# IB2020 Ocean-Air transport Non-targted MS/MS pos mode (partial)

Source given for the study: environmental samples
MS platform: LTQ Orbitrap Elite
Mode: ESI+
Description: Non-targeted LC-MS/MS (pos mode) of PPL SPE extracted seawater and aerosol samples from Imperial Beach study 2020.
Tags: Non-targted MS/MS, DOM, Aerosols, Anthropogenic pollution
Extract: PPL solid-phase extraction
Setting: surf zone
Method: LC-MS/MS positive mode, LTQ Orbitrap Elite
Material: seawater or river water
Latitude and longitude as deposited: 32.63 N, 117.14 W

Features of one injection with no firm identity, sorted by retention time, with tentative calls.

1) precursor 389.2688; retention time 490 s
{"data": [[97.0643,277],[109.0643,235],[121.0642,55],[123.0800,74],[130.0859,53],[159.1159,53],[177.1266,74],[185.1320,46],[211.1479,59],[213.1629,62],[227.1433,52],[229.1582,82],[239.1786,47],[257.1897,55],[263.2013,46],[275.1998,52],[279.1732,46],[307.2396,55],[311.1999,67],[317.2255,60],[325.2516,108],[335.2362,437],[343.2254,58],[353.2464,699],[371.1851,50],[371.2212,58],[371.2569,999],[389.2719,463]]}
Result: [M+H]+ of C24H36O4; a weak lead is 12beta-Hydroxy-3-oxochol-4-en-24-oic Acid, CC(CCC(=O)O)C1CCC2C3CCC4=CC(=O)CCC4(C)C3CC(O)C12C or something close to it.
Chance of each structure for C24H36O4 [M+H]+: 12beta-Hydroxy-3-oxochol-4-en-24-oic Acid, CC(CCC(=O)O)C1CCC2C3CCC4=CC(=O)CCC4(C)C3CC(O)C12C: 34% | 6beta-Hydroxy-3-oxochol-4-en-24-oic Acid, CC(CCC(=O)O)C1CCC2C3CC(O)C4=CC(=O)CCC4(C)C3CCC12C: 5% | something else: 61%
Assigned peaks: 371.2569 = C24H35O3+ | 353.2464 = C24H33O2+ | 343.2254 = C22H31O3+ | 335.2362 = C24H31O+ | 325.2516 = C23H33O+ | 317.2255 = C24H29+ | 311.1999 = C21H27O2+ | 275.1998 = C18H27O2+ | 257.1897 = C18H25O+ | 239.1786 = C18H23+ | 229.1582 = C16H21O+ | 213.1629 = C16H21+ | 211.1479 = C16H19+ | 185.1320 = C14H17+ | 177.1266 = C12H17O+ | 159.1159 = C12H15+ | 123.0800 = C8H11O+ | 121.0642 = C8H9O+ | 109.0643 = C7H9O+ | 97.0643 = C6H9O+

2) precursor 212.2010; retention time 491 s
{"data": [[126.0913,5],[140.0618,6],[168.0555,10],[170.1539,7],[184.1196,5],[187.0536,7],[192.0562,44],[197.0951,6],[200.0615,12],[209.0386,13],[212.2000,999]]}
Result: Tentative composition C13H26NO+. A better scan would help confirm this.

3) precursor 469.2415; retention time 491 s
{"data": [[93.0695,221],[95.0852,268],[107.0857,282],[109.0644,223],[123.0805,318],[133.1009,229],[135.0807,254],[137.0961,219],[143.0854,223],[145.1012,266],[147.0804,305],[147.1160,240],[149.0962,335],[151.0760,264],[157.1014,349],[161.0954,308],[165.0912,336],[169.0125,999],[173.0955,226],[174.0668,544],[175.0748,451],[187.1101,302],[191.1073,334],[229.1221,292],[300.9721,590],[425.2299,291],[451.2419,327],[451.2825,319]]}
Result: By mass alone: 147.1160 C11H15+, 145.1012 C11H13+, 143.0854 C11H11+, 137.0961 C9H13O+, 133.1009 C10H13+, 123.0805 C8H11O+, 109.0644 C7H9O+, 95.0852 C7H11+, 93.0695 C7H9+.

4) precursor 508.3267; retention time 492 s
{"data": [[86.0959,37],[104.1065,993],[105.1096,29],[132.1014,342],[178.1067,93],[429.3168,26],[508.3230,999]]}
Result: [M+H]+ of C28H45NO7; probably CCC=CCC=CCC=CCC=CCC=CCC(=O)OCC(O)COC(OCC[N+](C)(C)C)C(=O)[O-] or a near isomer.
Chance of each structure for C28H45NO7 [M+H]+: CCC=CCC=CCC=CCC=CCC=CCC(=O)OCC(O)COC(OCC[N+](C)(C)C)C(=O)[O-]: 71% | something else: 29%
Assigned peaks: 508.3230 = precursor | 178.1067 = C7H16NO4+ | 132.1014 = C6H14NO2+ | 104.1065 = C5H14NO+

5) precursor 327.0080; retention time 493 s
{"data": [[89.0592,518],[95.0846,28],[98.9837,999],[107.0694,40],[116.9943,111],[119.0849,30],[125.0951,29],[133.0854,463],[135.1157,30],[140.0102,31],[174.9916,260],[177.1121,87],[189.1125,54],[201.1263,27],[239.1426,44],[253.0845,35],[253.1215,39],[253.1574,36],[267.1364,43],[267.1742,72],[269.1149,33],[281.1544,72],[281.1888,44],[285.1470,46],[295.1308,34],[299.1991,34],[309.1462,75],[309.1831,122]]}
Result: The ion is C9H19Cl3O4P+.

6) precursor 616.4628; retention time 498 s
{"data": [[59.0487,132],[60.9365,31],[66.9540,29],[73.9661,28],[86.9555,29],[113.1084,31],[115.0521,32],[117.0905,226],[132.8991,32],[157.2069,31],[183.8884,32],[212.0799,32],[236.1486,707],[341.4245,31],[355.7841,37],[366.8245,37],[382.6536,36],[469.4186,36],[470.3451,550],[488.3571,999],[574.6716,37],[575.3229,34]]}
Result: The ion is C30H66NO11+. A better scan would help confirm this.

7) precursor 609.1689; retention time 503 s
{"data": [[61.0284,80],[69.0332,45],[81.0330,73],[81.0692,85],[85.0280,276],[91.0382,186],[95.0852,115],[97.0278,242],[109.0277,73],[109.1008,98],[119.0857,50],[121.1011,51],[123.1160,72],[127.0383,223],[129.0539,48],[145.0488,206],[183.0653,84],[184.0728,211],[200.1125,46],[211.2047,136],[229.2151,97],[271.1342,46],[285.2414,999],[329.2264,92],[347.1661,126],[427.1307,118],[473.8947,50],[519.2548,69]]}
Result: By mass alone: 145.0488 C6H9O4+, 127.0383 C6H7O3+, 123.1160 C9H15+, 121.1011 C9H13+, 109.1008 C8H13+, 109.0277 C6H5O2+, 97.0278 C5H5O2+, 95.0852 C7H11+, 91.0382 C3H7O3+, 85.0280 C4H5O2+, 81.0692 C6H9+, 81.0330 C5H5O+, 61.0284 C2H5O2+.

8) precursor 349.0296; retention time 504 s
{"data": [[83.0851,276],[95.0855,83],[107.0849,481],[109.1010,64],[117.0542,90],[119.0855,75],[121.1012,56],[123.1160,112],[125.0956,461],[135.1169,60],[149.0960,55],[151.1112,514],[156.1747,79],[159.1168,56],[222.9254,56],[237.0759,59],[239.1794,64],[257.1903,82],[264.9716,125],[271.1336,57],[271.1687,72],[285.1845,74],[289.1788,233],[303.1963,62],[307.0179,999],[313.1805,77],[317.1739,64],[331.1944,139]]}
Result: Losses from the precursor: C2H2O to 307.0179. By mass alone: 125.0956 C8H13O+, 123.1160 C9H15+, 121.1012 C9H13+, 119.0855 C9H11+, 117.0542 C5H9O3+, 109.1010 C8H13+, 107.0849 C8H11+, 95.0855 C7H11+, 83.0851 C6H11+. Candidate ion formulas, none certain: C10H15NaO10P+ 0.27.

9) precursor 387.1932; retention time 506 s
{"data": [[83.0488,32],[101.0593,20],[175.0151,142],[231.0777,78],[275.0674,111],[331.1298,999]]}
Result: Tentative composition C21H32KO4+. This ion alone may not settle the call.
Assigned peaks: 331.1298 = C17H24KO4+ | 275.0674 = C13H16KO4+ | 231.0777 = C12H16KO2+ | 175.0151 = C8H8KO2+

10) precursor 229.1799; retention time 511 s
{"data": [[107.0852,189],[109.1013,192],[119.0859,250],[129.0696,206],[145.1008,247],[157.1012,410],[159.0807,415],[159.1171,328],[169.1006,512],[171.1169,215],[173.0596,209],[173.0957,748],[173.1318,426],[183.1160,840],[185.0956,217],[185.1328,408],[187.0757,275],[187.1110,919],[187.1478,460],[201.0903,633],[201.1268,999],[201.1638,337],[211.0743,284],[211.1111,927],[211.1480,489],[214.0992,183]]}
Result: By mass alone: 173.1318 C13H17+, 109.1013 C8H13+.

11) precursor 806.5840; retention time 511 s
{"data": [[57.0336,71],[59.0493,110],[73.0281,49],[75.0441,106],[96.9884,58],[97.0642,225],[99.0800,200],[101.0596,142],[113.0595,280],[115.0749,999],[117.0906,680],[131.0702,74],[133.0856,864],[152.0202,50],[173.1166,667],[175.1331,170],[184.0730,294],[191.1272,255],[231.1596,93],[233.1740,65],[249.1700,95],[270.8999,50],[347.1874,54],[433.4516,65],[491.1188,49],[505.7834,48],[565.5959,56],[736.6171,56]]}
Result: Ion C39H84NO15+, likely [M+NH4]+ of C39H80O15; structure open.
Assigned peaks: 233.1740 = C12H25O4+ | 191.1272 = C9H19O4+ | 184.0730 = C9H12O4+• | 175.1331 = C9H19O3+ | 173.1166 = C9H17O3+ | 133.0856 = C6H13O3+ | 131.0702 = C6H11O3+ | 117.0906 = C6H13O2+ | 115.0749 = C6H11O2+ | 113.0595 = C6H9O2+ | 101.0596 = C5H9O2+ | 99.0800 = C6H11O+ | 97.0642 = C6H9O+ | 75.0441 = C3H7O2+ | 73.0281 = C3H5O2+ | 59.0493 = C3H7O+ | 57.0336 = C3H5O+

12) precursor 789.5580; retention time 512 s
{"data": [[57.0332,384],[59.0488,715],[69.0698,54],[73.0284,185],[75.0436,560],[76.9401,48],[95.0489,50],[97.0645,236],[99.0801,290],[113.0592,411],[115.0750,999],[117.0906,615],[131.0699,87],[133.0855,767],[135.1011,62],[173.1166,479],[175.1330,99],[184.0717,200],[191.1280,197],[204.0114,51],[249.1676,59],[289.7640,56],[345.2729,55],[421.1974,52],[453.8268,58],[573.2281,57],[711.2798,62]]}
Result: Tentative composition C39H81O15+.
Assigned peaks: 191.1280 = C9H19O4+ | 184.0717 = C9H12O4+• | 175.1330 = C9H19O3+ | 173.1166 = C9H17O3+ | 135.1011 = C6H15O3+ | 133.0855 = C6H13O3+ | 131.0699 = C6H11O3+ | 117.0906 = C6H13O2+ | 115.0750 = C6H11O2+ | 113.0592 = C6H9O2+ | 99.0801 = C6H11O+ | 97.0645 = C6H9O+ | 95.0489 = C6H7O+ | 75.0436 = C3H7O2+ | 73.0284 = C3H5O2+ | 69.0698 = C5H9+ | 59.0488 = C3H7O+ | 57.0332 = C3H5O+

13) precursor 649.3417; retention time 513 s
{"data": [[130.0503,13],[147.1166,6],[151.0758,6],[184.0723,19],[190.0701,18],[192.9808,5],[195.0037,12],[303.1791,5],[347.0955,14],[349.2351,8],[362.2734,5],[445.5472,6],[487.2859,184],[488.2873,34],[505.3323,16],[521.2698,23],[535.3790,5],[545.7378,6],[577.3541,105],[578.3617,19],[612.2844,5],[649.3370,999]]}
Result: Ion C29H54NaO14+, likely [M+Na]+ of C29H54O14; structure open.
Assigned peaks: 649.3370 = precursor | 505.3323 = C24H50NaO9+ | 487.2859 = C23H44NaO9+ | 349.2351 = C21H33O4+ | 347.0955 = C14H19O10+ | 184.0723 = C9H12O4+•

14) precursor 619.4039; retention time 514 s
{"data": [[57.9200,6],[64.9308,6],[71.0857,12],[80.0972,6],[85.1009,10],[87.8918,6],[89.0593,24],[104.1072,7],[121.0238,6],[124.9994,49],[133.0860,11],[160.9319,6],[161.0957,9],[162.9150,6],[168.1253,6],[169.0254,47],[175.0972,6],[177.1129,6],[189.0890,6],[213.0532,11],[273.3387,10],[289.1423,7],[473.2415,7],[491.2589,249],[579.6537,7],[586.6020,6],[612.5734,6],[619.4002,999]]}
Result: Tentative composition C30H60NaO11+. This ion alone may not settle the call.

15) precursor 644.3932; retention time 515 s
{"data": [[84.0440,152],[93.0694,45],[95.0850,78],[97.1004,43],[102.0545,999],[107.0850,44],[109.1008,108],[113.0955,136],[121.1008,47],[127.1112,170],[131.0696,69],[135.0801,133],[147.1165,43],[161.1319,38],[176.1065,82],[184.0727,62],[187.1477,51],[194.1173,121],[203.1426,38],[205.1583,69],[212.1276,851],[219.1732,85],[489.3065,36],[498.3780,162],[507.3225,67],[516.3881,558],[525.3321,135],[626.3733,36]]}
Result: By mass alone: 135.0801 C9H11O+, 131.0696 C6H11O3+, 127.1112 C8H15O+, 113.0955 C7H13O+, 109.1008 C8H13+, 102.0545 C4H8NO2+, 95.0850 C7H11+, 84.0440 C4H6NO+. Candidate ion formulas, none certain: C33H59NO9P+ 0.19.

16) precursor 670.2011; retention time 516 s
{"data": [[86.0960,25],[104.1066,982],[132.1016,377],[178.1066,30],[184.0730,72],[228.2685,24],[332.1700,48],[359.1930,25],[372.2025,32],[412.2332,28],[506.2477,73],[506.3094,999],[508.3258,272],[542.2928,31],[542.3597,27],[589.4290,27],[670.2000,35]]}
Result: By mass alone: 132.1016 C6H14NO2+, 104.1066 C5H14NO+.

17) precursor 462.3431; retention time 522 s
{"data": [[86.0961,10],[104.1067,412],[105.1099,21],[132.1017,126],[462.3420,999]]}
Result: [M+H]+ of C24H47NO7; a weak lead is LDGCC 14:0, CCCCCCCCCCCCCC(=O)OCC(O)COC(OCC[N+](C)(C)C)C(=O)[O-] or something close to it.
Chance of each structure for C24H47NO7 [M+H]+: LDGCC 14:0, CCCCCCCCCCCCCC(=O)OCC(O)COC(OCC[N+](C)(C)C)C(=O)[O-]: 63% | something else: 37%
Assigned peaks: 462.3420 = precursor | 132.1017 = C6H14NO2+ | 104.1067 = C5H14NO+

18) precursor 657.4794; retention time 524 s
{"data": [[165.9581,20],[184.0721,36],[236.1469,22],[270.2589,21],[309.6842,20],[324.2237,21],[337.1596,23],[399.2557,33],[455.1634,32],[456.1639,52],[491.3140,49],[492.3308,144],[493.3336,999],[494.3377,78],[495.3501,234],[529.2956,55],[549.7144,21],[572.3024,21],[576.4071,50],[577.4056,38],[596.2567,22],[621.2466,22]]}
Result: Tentative composition C33H69O12+. A better scan would help confirm this. Some main peaks are unassigned, so the spectrum may be mixed.

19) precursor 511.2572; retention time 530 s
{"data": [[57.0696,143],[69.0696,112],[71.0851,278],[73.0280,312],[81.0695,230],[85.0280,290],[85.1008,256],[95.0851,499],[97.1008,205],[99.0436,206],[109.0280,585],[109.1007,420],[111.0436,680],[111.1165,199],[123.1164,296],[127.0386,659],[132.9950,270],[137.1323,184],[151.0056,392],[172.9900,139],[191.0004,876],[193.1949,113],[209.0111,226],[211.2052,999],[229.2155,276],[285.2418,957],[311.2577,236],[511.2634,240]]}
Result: A weak lead: SQMG 14:0, C23H44O11S, [M+H-H2O]+.
Assigned peaks: 311.2577 = C19H35O3+ | 285.2418 = C17H33O3+ | 229.2155 = C14H29O2+ | 211.2052 = C14H27O+ | 209.0111 = C6H9O6S+ | 193.1949 = C14H25+ | 191.0004 = C6H7O5S+ | 172.9900 = C6H5O4S+ | 151.0056 = C4H7O4S+ | 137.1323 = C10H17+ | 132.9950 = C4H5O3S+ | 127.0386 = C6H7O3+ | 123.1164 = C9H15+ | 111.1165 = C8H15+ | 111.0436 = C6H7O2+ | 109.1007 = C8H13+ | 109.0280 = C6H5O2+ | 99.0436 = C5H7O2+ | 97.1008 = C7H13+ | 95.0851 = C7H11+ | 85.1008 = C6H13+ | 85.0280 = C4H5O2+ | 81.0695 = C6H9+ | 73.0280 = C3H5O2+ | 71.0851 = C5H11+ | 69.0696 = C5H9+ | 57.0696 = C4H9+
